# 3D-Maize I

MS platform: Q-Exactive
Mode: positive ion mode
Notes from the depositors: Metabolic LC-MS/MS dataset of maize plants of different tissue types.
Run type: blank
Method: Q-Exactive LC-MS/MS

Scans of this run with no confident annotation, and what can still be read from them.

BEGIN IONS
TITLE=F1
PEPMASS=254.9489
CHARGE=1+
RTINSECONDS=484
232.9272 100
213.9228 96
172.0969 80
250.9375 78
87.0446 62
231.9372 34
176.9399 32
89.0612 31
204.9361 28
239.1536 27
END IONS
Reads as inorganic or metal-containing ion. This scan alone may not settle the call.

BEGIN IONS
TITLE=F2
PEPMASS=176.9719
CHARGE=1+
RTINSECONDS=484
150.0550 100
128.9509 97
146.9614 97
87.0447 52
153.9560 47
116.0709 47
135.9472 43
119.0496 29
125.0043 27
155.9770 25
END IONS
Best ion formula, uncertain: CH7O6P2+. This scan alone may not settle the call. Much of the strong signal is not assigned to this ion.

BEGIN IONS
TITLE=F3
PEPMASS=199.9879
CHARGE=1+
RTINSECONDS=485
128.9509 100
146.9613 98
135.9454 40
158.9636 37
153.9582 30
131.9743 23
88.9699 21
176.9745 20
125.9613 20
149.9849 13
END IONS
Reads as inorganic or metal-containing ion.
